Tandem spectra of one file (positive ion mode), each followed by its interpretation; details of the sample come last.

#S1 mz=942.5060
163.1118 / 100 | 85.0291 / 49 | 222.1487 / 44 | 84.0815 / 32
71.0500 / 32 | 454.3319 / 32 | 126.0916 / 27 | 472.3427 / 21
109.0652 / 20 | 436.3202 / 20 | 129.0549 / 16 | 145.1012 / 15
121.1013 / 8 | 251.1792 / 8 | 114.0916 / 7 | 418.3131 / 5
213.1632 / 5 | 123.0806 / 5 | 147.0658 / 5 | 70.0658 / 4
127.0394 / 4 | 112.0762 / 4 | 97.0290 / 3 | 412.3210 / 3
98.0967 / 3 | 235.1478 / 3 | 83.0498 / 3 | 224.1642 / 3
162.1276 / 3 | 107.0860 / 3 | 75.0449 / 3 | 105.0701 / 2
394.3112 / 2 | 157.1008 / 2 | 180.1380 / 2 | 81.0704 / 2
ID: Low-mass fragments fit 163.1118 C11H15O+, 147.0658 C6H11O4+, 145.1012 C11H13+, 129.0549 C6H9O3+, 126.0916 C7H12NO+, 123.0806 C8H11O+, 121.1013 C9H13+, 114.0916 C6H12NO+, 109.0652 C7H9O+, 85.0291 C4H5O2+, 84.0815 C5H10N+. Commonly read as 84.0815 (lysine or pipecolate immonium), though other structures fit. No confident formula. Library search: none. It comes off at 2.4 min.

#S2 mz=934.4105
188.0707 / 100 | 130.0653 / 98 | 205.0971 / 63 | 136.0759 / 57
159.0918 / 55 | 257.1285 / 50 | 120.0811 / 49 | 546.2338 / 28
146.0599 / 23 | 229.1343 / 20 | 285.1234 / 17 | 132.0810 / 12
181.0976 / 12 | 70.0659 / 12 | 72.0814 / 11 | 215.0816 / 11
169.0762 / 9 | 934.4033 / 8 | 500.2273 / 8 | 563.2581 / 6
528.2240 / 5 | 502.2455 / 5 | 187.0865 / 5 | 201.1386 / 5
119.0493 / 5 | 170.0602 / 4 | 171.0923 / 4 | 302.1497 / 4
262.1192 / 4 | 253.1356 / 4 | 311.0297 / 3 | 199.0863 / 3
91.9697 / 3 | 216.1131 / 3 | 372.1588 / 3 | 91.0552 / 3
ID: C48H56N9O11+; most likely C48H55N9O11 as [M+H]+. No structure assigned. It comes off at 2.3 min.
Annotated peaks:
- 934.4033 = precursor
- 285.1234 = C16H17N2O3+
- 262.1192 = C13H16N3O3+
- 257.1285 = C15H17N2O2+
- 229.1343 = C14H17N2O+
- 215.0816 = C12H11N2O2+
- 205.0971 = C11H13N2O2+
- 201.1386 = C13H17N2+
- 188.0707 = C11H10NO2+
- 187.0865 = C11H11N2O+
- 181.0976 = C9H13N2O2+
- 171.0923 = C11H11N2+
- 170.0602 = C11H8NO+
- 169.0762 = C11H9N2+
- 159.0918 = C10H11N2+
- 146.0599 = C9H8NO+
- 136.0759 = C8H10NO+
- 132.0810 = C9H10N+
- 130.0653 = C9H8N+
- 120.0811 = C8H10N+
- 119.0493 = C8H7O+
- 72.0814 = C4H10N+
- 70.0659 = C4H8N+

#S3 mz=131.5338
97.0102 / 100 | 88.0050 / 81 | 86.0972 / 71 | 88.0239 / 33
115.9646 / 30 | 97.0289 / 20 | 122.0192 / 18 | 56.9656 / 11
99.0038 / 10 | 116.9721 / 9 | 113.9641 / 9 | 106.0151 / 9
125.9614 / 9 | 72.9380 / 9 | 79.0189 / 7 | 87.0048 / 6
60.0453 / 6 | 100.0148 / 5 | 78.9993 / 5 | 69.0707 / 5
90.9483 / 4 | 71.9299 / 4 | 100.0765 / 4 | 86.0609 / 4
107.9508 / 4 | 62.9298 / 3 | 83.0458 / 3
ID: No confident formula. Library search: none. It comes off at 2.5 min.

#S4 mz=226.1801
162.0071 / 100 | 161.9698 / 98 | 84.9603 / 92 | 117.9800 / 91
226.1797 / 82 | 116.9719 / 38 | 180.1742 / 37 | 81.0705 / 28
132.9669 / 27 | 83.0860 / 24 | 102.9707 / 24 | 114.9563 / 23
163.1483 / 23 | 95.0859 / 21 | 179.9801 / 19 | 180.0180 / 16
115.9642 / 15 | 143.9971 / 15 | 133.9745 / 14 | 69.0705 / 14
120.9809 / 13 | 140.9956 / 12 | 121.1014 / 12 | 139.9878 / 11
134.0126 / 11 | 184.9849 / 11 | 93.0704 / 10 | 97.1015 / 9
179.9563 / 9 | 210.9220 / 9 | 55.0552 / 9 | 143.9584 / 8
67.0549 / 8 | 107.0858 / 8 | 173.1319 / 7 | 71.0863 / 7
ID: The ion is C13H24NO2+. A better scan would help confirm this. Much of the strong signal is not assigned to this ion. It comes off at 2.6 min.

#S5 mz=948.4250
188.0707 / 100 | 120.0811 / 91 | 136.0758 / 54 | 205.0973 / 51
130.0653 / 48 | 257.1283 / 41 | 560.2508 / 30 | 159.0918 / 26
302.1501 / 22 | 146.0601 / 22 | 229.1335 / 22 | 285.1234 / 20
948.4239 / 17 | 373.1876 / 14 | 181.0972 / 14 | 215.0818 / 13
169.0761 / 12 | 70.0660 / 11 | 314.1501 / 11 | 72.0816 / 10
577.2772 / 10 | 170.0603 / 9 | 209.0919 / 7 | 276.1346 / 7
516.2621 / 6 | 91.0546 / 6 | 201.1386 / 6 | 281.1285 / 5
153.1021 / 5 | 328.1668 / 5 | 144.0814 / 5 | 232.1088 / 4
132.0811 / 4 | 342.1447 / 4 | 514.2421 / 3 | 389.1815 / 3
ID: C49H58N9O11+; most likely C49H57N9O11 as [M+H]+. No structure assigned. It comes off at 2.4 min.
Annotated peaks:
- 948.4239 = precursor
- 328.1668 = C18H22N3O3+
- 314.1501 = C17H20N3O3+
- 302.1501 = C16H20N3O3+
- 285.1234 = C16H17N2O3+
- 281.1285 = C17H17N2O2+
- 276.1346 = C14H18N3O3+
- 257.1283 = C15H17N2O2+
- 232.1088 = C12H14N3O2+
- 229.1335 = C14H17N2O+
- 215.0818 = C12H11N2O2+
- 209.0919 = C10H13N2O3+
- 205.0973 = C11H13N2O2+
- 201.1386 = C13H17N2+
- 188.0707 = C11H10NO2+
- 181.0972 = C9H13N2O2+
- 170.0603 = C11H8NO+
- 169.0761 = C11H9N2+
- 159.0918 = C10H11N2+
- 153.1021 = C8H13N2O+
- 146.0601 = C9H8NO+
- 144.0814 = C10H10N+
- 136.0758 = C8H10NO+
- 132.0811 = C9H10N+
- 130.0653 = C9H8N+
- 120.0811 = C8H10N+
- 91.0546 = C7H7+
- 72.0816 = C4H10N+
- 70.0660 = C4H8N+

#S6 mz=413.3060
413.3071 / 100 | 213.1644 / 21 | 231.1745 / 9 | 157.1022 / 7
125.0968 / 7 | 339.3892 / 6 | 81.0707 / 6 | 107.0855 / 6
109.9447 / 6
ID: [M+H]+ of C27H40O3; best candidate, uncertain: Calcipotriol, C=C1C(=CC=C2CCCC3(C)C2CCC3C(C)C=CC(O)C2CC2)CC(O)CC1O. Likely class: Steroids and steroid derivatives. It comes off at 2.4 min.
Annotated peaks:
- 413.3071 = precursor
- 231.1745 = C16H23O+
- 213.1644 = C16H21+
- 157.1022 = C12H13+
- 125.0968 = C8H13O+
- 107.0855 = C8H11+
- 81.0707 = C6H9+
Structure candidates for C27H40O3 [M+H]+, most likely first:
- Calcipotriol, C=C1C(=CC=C2CCCC3(C)C2CCC3C(C)C=CC(O)C2CC2)CC(O)CC1O: 0.61
- Testosterone cypionate, CC12CCC(=O)C=C1CCC1C2CCC2(C)C(OC(=O)CCC3CCCC3)CCC12: 0.05
- CC1COC23OC4CC5C6CCC7CC(=O)CCC7(C)C6CCC5(C)C4C2(C)C3C1: 0.05
- CC(=O)OC1CCC2(C)C(=CCC3C2CCC2(C)C3CC3CCCCC32C(C)=O)C1: 0.04
- CC12CCC3C(CC=C4CC(OC(=O)CCC5CCCC5)CCC43C)C1CCC2=O: 0.04
- not listed: 0.21

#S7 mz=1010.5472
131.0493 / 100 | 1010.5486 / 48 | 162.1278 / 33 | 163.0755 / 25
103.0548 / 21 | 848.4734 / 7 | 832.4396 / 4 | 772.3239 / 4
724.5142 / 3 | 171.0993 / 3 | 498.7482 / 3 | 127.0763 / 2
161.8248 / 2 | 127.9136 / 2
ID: Low-mass fragments fit 162.1278 C11H16N+, 103.0548 C8H7+. No confident formula. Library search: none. It comes off at 2.5 min.

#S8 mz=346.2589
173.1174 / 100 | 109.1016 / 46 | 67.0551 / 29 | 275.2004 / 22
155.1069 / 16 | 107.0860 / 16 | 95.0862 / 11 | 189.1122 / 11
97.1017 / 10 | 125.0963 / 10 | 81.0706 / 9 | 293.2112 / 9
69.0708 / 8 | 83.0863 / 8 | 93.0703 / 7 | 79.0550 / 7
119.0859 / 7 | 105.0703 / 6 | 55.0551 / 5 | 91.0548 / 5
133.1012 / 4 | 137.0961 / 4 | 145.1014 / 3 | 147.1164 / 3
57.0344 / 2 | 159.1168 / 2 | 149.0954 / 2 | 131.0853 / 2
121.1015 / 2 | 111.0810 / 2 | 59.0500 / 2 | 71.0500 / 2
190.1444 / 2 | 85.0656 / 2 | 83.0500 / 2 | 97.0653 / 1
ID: C18H36NO5+; most likely C18H32O5 as [M+NH4]+. No structure assigned. Likely class: Fatty Acyls. It comes off at 2.5 min.
Annotated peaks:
- 293.2112 = C18H29O3+ (loss of 2 H2O + NH3)
- 275.2004 = C18H27O2+ (loss of H9NO3)
- 189.1122 = C9H17O4+
- 173.1174 = C9H17O3+
- 155.1069 = C9H15O2+
- 133.1012 = C10H13+
- 125.0963 = C8H13O+
- 119.0859 = C9H11+
- 109.1016 = C8H13+
- 107.0860 = C8H11+
- 105.0703 = C8H9+
- 97.1017 = C7H13+
- 95.0862 = C7H11+
- 93.0703 = C7H9+
- 91.0548 = C7H7+
- 83.0863 = C6H11+
- 81.0706 = C6H9+
- 79.0550 = C6H7+
- 69.0708 = C5H9+
- 67.0551 = C5H7+
- 55.0551 = C4H7+

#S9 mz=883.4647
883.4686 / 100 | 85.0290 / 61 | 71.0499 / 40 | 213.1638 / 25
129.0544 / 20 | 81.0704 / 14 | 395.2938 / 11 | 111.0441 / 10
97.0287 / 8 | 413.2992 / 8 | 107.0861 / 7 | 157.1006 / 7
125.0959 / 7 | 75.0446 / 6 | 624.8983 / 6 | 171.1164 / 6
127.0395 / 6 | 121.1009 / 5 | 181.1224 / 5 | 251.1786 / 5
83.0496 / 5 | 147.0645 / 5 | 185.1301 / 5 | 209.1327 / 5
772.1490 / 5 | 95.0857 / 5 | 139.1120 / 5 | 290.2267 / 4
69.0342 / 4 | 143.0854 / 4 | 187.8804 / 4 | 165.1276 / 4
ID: Low-mass fragments fit 165.1276 C11H17O+, 143.0854 C11H11+, 139.1120 C9H15O+, 127.0395 C6H7O3+, 111.0441 C6H7O2+, 107.0861 C8H11+, 97.0287 C5H5O2+, 95.0857 C7H11+, 85.0290 C4H5O2+, 83.0496 C5H7O+, 81.0704 C6H9+, 75.0446 C3H7O2+, 71.0499 C4H7O+, 69.0342 C4H5O+. No confident formula. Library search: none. It comes off at 2.4 min.

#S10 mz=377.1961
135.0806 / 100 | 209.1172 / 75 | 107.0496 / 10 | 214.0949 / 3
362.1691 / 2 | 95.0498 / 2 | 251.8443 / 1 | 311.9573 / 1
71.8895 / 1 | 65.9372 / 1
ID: [M+H]+ of C21H28O6, probably Bisphenol A bis(2,3-dihydroxypropyl) ether, CC(C)(c1ccc(OCC(O)CO)cc1)c1ccc(OCC(O)CO)cc1. It comes off at 2.4 min.
Annotated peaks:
- 209.1172 = C12H17O3+ (piece *C(C)(C)c1ccc(OCC(O)CO)cc1)
- 135.0806 = C9H11O+
- 107.0496 = C7H7O+
Structure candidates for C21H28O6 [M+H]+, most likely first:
- Bisphenol A bis(2,3-dihydroxypropyl) ether, CC(C)(c1ccc(OCC(O)CO)cc1)c1ccc(OCC(O)CO)cc1: 0.85
- not listed: 0.15

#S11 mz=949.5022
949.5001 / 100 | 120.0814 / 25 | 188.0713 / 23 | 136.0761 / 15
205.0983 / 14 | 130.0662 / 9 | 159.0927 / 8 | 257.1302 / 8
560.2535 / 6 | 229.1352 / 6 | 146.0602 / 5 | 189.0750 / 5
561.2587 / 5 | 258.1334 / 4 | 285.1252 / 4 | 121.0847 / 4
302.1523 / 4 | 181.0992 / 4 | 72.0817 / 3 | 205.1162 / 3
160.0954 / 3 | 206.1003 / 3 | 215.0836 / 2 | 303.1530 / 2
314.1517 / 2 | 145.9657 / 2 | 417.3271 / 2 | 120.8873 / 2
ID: Low-mass fragments fit 159.0927 C10H11N2+, 136.0761 C8H10NO+, 120.0814 C8H10N+. Commonly read as 159.0927 (tryptophan immonium), 136.0761 (tyrosine immonium), 120.0814 (phenylalanine immonium), though other structures fit. No confident formula. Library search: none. It comes off at 2.4 min.

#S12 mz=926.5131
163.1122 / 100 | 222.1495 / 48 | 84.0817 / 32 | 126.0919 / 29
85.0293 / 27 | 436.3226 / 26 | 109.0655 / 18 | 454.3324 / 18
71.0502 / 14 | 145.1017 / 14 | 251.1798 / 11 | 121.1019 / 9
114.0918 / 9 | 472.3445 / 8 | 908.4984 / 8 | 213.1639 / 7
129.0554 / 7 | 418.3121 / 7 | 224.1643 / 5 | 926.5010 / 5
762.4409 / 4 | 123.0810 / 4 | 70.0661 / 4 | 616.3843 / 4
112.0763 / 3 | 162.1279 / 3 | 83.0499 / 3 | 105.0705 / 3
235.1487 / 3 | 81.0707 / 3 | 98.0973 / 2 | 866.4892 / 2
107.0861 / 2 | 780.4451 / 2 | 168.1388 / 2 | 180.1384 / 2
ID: C47H76NO17+; most likely C47H75NO17 as [M+H]+. No structure assigned. It comes off at 2.4 min.
Annotated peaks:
- 616.3843 = C35H54NO8+
- 472.3445 = C29H46NO4+
- 454.3324 = C29H44NO3+
- 436.3226 = C29H42NO2+
- 418.3121 = C29H40NO+
- 251.1798 = C19H23+
- 224.1643 = C13H22NO2+
- 222.1495 = C13H20NO2+
- 213.1639 = C16H21+
- 163.1122 = C11H15O+
- 145.1017 = C11H13+
- 129.0554 = C6H9O3+
- 126.0919 = C7H12NO+
- 123.0810 = C8H11O+
- 121.1019 = C9H13+
- 114.0918 = C6H12NO+
- 109.0655 = C7H9O+
- 85.0293 = C4H5O2+
- 84.0817 = C5H10N+
- 71.0502 = C4H7O+
- 70.0661 = C4H8N+

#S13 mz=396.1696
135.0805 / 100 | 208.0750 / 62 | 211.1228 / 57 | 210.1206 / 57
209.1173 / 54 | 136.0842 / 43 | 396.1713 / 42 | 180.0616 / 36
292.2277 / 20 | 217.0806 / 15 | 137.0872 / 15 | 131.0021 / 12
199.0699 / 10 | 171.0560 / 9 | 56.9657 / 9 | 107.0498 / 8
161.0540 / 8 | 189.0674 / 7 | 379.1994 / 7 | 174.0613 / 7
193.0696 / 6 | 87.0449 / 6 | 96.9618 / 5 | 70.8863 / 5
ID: Low-mass fragments fit 135.0805 C9H11O+, 107.0498 C7H7O+, 87.0449 C4H7O2+. No confident formula. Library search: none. It comes off at 2.4 min.

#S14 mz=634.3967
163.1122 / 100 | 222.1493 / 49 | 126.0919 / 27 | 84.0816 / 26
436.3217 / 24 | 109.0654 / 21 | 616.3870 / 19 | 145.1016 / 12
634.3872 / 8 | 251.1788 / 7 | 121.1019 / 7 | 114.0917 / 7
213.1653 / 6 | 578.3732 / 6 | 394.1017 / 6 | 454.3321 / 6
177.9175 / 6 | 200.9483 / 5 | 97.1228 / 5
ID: Losses from the precursor: H2O to 616.3870. Low-mass fragments fit 163.1122 C11H15O+, 145.1016 C11H13+, 126.0919 C7H12NO+, 121.1019 C9H13+, 114.0917 C6H12NO+, 109.0654 C7H9O+. No confident formula. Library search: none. It comes off at 2.4 min.

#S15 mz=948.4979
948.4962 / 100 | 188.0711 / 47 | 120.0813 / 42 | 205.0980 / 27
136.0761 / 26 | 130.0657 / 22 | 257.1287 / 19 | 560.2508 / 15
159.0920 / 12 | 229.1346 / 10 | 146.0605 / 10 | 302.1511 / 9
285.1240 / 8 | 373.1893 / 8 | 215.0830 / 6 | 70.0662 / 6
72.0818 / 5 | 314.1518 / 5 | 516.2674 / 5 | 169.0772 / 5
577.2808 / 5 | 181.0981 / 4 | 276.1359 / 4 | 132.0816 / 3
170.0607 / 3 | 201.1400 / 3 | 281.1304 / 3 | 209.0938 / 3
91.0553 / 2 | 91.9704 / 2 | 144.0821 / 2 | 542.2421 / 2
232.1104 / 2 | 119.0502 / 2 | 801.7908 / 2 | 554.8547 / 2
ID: C47H75NNaO17+; most likely C47H75NO17 as [M+Na]+. No structure assigned. Another ion of the same compound would help confirm this. It comes off at 2.4 min.
Annotated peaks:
- 948.4962 = precursor
- 577.2808 = C32H42NaO8+
- 560.2508 = C29H38NO10+
- 542.2421 = C20H41NNaO14+
- 373.1893 = C21H27NO5+•
- 314.1518 = C20H21NNaO+
- 302.1511 = C18H22O4+•
- 276.1359 = C17H19NNaO+
- 232.1104 = C15H15NNa+
- 209.0938 = C13H14NaO+
- 188.0711 = C11H10NO2+
- 170.0607 = C11H8NO+
- 146.0605 = C9H8NO+
- 144.0821 = C10H10N+
- 136.0761 = C8H10NO+
- 132.0816 = C9H10N+
- 130.0657 = C9H8N+
- 120.0813 = C8H10N+
- 119.0502 = C8H7O+
- 91.0553 = C7H7+
- 72.0818 = C4H10N+
- 70.0662 = C4H8N+

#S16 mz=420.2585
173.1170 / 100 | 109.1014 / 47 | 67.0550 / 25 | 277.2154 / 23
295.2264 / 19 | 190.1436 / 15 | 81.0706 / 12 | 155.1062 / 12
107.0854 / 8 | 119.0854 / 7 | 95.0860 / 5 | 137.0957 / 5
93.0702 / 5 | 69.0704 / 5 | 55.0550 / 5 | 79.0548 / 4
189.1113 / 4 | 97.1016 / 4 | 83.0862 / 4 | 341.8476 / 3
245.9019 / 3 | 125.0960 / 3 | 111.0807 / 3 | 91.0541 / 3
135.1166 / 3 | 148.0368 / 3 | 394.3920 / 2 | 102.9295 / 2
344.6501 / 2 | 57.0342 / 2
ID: Ion formula probably C20H38NO8+. It comes off at 2.5 min.
Annotated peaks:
- 295.2264 = C18H31O3+
- 190.1436 = C9H20NO3+
- 173.1170 = C9H17O3+
- 155.1062 = C9H15O2+
- 137.0957 = C9H13O+
- 119.0854 = C9H11+
- 109.1014 = C8H13+
- 107.0854 = C8H11+
- 97.1016 = C7H13+
- 95.0860 = C7H11+
- 93.0702 = C7H9+
- 81.0706 = C6H9+
- 79.0548 = C6H7+
- 69.0704 = C5H9+
- 67.0550 = C5H7+
- 55.0550 = C4H7+

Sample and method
Organism: Solanum tuberosum
Acquired on: Orbitrap
Study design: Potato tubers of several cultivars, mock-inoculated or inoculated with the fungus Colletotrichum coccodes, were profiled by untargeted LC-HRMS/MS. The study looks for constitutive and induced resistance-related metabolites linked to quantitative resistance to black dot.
Extract: methanol with 1% acetic acid
Material: tuber skin (periderm)
